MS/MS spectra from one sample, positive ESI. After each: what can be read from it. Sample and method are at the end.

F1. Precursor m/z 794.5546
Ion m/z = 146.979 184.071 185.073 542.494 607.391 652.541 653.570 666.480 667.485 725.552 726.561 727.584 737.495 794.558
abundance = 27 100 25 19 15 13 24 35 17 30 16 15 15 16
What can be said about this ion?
Tentative composition C44H78N2O8P+. The selected precursor is its M+1 isotope peak. RT = 590 s

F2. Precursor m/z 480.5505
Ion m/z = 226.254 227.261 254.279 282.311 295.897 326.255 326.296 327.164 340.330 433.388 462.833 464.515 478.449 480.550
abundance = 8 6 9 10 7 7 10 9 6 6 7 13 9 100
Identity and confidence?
Tentative composition C33H70N+. RT = 633 s

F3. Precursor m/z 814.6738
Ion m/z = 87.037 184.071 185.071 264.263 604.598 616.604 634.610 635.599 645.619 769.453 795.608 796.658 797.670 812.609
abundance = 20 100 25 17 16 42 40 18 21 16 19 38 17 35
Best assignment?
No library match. No formula scored well. Precursor loses H2O to 796.658, C6H12O6 to 634.610. RT = 638 s

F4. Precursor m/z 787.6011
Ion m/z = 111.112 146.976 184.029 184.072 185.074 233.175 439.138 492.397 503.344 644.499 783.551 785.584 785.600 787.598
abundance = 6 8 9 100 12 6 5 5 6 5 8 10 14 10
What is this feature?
Tentative composition C44H85NO8P+. The selected precursor is its M+1 isotope peak. RT = 664 s

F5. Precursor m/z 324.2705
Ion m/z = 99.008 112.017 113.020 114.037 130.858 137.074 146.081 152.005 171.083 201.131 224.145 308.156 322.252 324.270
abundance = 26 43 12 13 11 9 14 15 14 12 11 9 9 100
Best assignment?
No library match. No formula scored well. Low-mass fragments fit 99.008 C4H3O3+. RT = 679 s

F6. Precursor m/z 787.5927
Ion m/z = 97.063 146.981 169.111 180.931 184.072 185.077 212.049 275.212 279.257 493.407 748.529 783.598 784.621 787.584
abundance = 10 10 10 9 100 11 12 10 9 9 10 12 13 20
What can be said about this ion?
Tentative composition C43H84N2O8P+. RT = 725 s

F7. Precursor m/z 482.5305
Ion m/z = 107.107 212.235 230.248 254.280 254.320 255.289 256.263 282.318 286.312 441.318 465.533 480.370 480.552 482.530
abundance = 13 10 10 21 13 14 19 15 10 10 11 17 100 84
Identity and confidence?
Tentative composition C32H68NO+. This scan alone may not settle the call. RT = 726 s

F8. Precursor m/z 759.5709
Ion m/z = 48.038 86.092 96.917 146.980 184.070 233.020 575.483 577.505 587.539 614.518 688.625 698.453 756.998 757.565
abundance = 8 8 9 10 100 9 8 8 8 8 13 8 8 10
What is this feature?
Tentative composition C41H80N2O8P+. This scan alone may not settle the call. RT = 731 s

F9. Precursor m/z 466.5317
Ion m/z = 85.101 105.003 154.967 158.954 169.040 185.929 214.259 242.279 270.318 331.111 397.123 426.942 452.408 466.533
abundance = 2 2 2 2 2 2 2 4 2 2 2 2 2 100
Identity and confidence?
Tentative composition C32H68N+. This scan alone may not settle the call. RT = 737 s

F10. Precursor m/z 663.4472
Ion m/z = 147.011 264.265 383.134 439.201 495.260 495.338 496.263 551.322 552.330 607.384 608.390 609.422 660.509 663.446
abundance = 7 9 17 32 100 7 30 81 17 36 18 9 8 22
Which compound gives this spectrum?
The ion is C42H64O4P+. This scan alone may not settle the call. RT = 785 s.
Assigned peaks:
  663.446: precursor
  607.384: C38H56O4P+ (C4H8 lost)
  551.322: C34H48O4P+
  495.260: C30H40O4P+
  439.201: C26H32O4P+

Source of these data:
Study organism: Homo sapiens
Acquired on: maXis
Preparation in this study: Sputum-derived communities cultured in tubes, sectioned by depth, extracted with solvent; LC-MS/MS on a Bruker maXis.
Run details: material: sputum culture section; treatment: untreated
Title: 3D WinCF Tubes
Tags: cystic fibrosis
